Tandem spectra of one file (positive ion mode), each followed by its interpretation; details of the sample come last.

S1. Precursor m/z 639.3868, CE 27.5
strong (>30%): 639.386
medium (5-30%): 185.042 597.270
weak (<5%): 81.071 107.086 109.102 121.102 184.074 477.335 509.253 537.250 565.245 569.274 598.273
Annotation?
C36H56NaO8+; most likely C36H56O8 as [M+Na]+. No structure assigned. (p = 0.78).
Peak assignments: m/z 81.071 C6H9+ | m/z 107.086 C8H11+ | m/z 109.102 C8H13+ | m/z 121.102 C9H13+ | m/z 185.042 C6H10NaO5+ | m/z 477.335 C30H46NaO3+ (C6H10O5 lost) | m/z 509.253 C28H38NaO7+ (C8H18O lost) | m/z 639.386 C36H56NaO8+ (precursor)

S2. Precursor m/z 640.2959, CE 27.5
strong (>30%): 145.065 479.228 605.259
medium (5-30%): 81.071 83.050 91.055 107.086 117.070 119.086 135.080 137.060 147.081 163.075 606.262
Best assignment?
Ion formula probably C31H46NO13+. (p = 0.84).
Peak assignments: m/z 81.071 C6H9+ | m/z 83.050 C5H7O+ | m/z 91.055 C7H7+ | m/z 107.086 C8H11+ | m/z 117.070 C9H9+ | m/z 119.086 C9H11+ | m/z 135.080 C9H11O+ | m/z 137.060 C8H9O2+ | m/z 145.065 C10H9O+ | m/z 147.081 C10H11O+ | m/z 163.075 C10H11O2+ | m/z 479.228 C25H35O9+ (C6H11NO4 lost) | m/z 605.259 C31H41O12+ (H2O + NH3 lost)

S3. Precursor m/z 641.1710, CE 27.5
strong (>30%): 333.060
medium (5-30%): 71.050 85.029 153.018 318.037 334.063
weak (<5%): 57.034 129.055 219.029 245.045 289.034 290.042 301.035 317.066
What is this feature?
Likely laricitrin 3-O-rutinoside, COc1cc(-c2oc3cc(O)cc(O)c3c(=O)c2OC2OC(COC3OC(C)C(O)C(O)C3O)C(O)C(O)C2O)cc(O)c1O or a close isomer (C28H32O17, [M+H]+). Likely class: Flavonoids. (p = 0.82).
Peak assignments: m/z 71.050 C4H7O+ | m/z 85.029 C4H5O2+ | m/z 153.018 C7H5O4+ | m/z 219.029 C11H7O5+ | m/z 317.066 C16H13O7+ | m/z 318.037 C15H10O8+• | m/z 333.060 C16H13O8+

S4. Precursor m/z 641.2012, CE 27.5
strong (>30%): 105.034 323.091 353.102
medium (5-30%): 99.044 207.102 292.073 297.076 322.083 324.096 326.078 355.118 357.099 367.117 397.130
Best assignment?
By mass alone: 99.044 C5H7O2+.

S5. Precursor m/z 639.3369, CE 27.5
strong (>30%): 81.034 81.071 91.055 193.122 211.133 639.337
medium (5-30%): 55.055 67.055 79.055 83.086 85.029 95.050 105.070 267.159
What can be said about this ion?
Ion formula probably C33H51O12+. (p = 0.81).
Peak assignments: m/z 55.055 C4H7+ | m/z 67.055 C5H7+ | m/z 79.055 C6H7+ | m/z 81.034 C5H5O+ | m/z 81.071 C6H9+ | m/z 83.086 C6H11+ | m/z 85.029 C4H5O2+ | m/z 91.055 C7H7+ | m/z 95.050 C6H7O+ | m/z 105.070 C8H9+ | m/z 193.122 C12H17O2+ | m/z 211.133 C12H19O3+ | m/z 267.159 C15H23O4+ | m/z 639.337 C33H51O12+ (precursor)

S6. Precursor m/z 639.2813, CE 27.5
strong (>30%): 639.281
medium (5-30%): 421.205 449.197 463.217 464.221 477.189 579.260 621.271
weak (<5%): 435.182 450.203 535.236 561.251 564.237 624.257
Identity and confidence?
C36H39N4O7+; most likely C36H38N4O7 as [M+H]+. No structure assigned. (p = 0.81).
Peak assignments: m/z 421.205 C29H27NO2+• | m/z 463.217 C34H27N2+ (C2H12N2O7 lost) | m/z 535.236 C32H31N4O4+ (C4H8O3 lost) | m/z 561.251 C34H33N4O4+ (C2H6O3 lost) | m/z 579.260 C34H35N4O5+ (C2H4O2 lost) | m/z 621.271 C36H37N4O6+ (H2O lost) | m/z 639.281 C36H39N4O7+ (precursor)

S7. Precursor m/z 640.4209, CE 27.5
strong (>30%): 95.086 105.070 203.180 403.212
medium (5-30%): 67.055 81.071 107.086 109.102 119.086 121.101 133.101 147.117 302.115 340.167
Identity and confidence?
Ion formula probably C38H58NO7+. (p = 0.70).
Peak assignments: m/z 67.055 C5H7+ | m/z 81.071 C6H9+ | m/z 95.086 C7H11+ | m/z 105.070 C8H9+ | m/z 107.086 C8H11+ | m/z 109.102 C8H13+ | m/z 119.086 C9H11+ | m/z 121.101 C9H13+ | m/z 133.101 C10H13+ | m/z 147.117 C11H15+ | m/z 203.180 C15H23+ | m/z 302.115 C17H18O5+• | m/z 340.167 C21H24O4+• | m/z 403.212 C23H31O6+

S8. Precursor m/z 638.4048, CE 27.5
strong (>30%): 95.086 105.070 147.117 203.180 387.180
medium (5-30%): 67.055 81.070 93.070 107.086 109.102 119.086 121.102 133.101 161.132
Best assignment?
Candidate ion formulas, none certain: C38H56NO7+ (88% of fragment height). The first would be C38H55NO7 as [M+H]+. If C38H56NO7+: fragment formulas: 387.180 C22H27O6+, 203.180 C15H23+, 161.132 C12H17+, 147.117 C11H15+, 133.101 C10H13+, 121.102 C9H13+, 119.086 C9H11+, 109.102 C8H13+, 107.086 C8H11+, 105.070 C8H9+, 95.086 C7H11+, 93.070 C7H9+, 81.070 C6H9+, 67.055 C5H7+.

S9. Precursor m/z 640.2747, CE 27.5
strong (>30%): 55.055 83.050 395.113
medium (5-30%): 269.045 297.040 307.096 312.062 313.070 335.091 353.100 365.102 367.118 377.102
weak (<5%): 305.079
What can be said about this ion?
Ion formula probably C34H42NO11+. (p = 0.58).
Peak assignments: m/z 55.055 C4H7+ | m/z 83.050 C5H7O+ | m/z 269.045 C15H9O5+ | m/z 297.040 C16H9O6+ | m/z 307.096 C19H15O4+ | m/z 335.091 C20H15O5+ | m/z 365.102 C21H17O6+ | m/z 367.118 C21H19O6+ | m/z 377.102 C22H17O6+ | m/z 395.113 C22H19O7+

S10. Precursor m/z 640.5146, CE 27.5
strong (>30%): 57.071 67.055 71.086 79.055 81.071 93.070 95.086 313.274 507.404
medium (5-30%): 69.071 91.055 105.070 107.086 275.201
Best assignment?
C37H70NO7+; most likely C37H66O7 as [M+NH4]+. No structure assigned. (p = 0.74).
Peak assignments: m/z 57.071 C4H9+ | m/z 67.055 C5H7+ | m/z 69.071 C5H9+ | m/z 71.086 C5H11+ | m/z 79.055 C6H7+ | m/z 81.071 C6H9+ | m/z 91.055 C7H7+ | m/z 93.070 C7H9+ | m/z 95.086 C7H11+ | m/z 105.070 C8H9+ | m/z 107.086 C8H11+ | m/z 275.201 C18H27O2+ | m/z 313.274 C19H37O3+ | m/z 507.404 C31H55O5+ (C6H15NO2 lost)

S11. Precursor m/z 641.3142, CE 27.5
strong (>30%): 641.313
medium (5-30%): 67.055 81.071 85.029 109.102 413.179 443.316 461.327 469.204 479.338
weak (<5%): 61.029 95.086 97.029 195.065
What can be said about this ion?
Ion formula probably C30H50NaO13+. (p = 0.59).
Peak assignments: m/z 61.029 C2H5O2+ | m/z 67.055 C5H7+ | m/z 81.071 C6H9+ | m/z 85.029 C4H5O2+ | m/z 95.086 C7H11+ | m/z 97.029 C5H5O2+ | m/z 109.102 C8H13+ | m/z 195.065 C10H11O4+ | m/z 413.179 C18H30NaO9+ | m/z 443.316 C28H43O4+ (C2H7NaO9 lost) | m/z 461.327 C28H45O5+ (C2H5NaO8 lost) | m/z 469.204 C21H34NaO10+ (C9H16O3 lost) | m/z 479.338 C28H47O6+ (C2H3NaO7 lost) | m/z 641.313 C30H50NaO13+ (precursor)

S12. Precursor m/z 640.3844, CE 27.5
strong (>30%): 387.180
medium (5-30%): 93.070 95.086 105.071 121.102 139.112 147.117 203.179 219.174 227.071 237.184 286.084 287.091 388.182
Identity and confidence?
Ion formula probably C37H54NO8+. (p = 0.87).
Peak assignments: m/z 93.070 C7H9+ | m/z 95.086 C7H11+ | m/z 105.071 C8H9+ | m/z 121.102 C9H13+ | m/z 139.112 C9H15O+ | m/z 147.117 C11H15+ | m/z 203.179 C15H23+ | m/z 219.174 C15H23O+ | m/z 227.071 C14H11O3+ | m/z 287.091 C16H15O5+ | m/z 387.180 C22H27O6+

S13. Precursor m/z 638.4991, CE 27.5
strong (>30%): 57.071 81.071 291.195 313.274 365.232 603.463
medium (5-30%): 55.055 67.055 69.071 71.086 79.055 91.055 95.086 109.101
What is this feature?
Ion formula probably C37H68NO7+.
Peak assignments: m/z 55.055 C4H7+ | m/z 57.071 C4H9+ | m/z 67.055 C5H7+ | m/z 69.071 C5H9+ | m/z 71.086 C5H11+ | m/z 79.055 C6H7+ | m/z 81.071 C6H9+ | m/z 91.055 C7H7+ | m/z 95.086 C7H11+ | m/z 109.101 C8H13+ | m/z 291.195 C18H27O3+ | m/z 313.274 C19H37O3+ | m/z 603.463 C37H63O6+ (H2O + NH3 lost)

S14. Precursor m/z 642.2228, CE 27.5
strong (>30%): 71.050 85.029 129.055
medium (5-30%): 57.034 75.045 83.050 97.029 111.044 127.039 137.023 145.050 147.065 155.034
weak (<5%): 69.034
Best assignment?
By mass alone: 147.065 C6H11O4+, 145.050 C6H9O4+, 129.055 C6H9O3+, 127.039 C6H7O3+, 111.044 C6H7O2+, 97.029 C5H5O2+, 85.029 C4H5O2+.

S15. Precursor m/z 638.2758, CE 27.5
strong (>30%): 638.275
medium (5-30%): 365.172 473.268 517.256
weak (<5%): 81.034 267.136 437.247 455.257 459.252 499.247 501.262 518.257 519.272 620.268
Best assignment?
Ion formula probably C33H45NNaO8S+. (p = 0.63).
Peak assignments: m/z 81.034 C5H5O+ | m/z 267.136 C16H20NaO2+ | m/z 365.172 C21H26NaO4+ | m/z 455.257 C29H36NaO3+ (C4H9NO5S lost) | m/z 459.252 C28H36NaO4+ (C5H9NO4S lost) | m/z 473.268 C29H38NaO4+ (C4H7NO4S lost) | m/z 499.247 C30H36NaO5+ (C3H9NO3S lost) | m/z 501.262 C30H38NaO5+ (C3H7NO3S lost) | m/z 517.256 C30H38NaO6+ (C3H7NO2S lost) | m/z 519.272 C30H40NaO6+ (C3H5NO2S lost) | m/z 620.268 C33H43NNaO7S+ (H2O lost) | m/z 638.275 C33H45NNaO8S+ (precursor)

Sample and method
Source given for the study: Schisandra chinensis
Instrument: Q Exactive
Data set: Reference metabolome of Schisandra chinensis, several tissues, redundant spectra removed
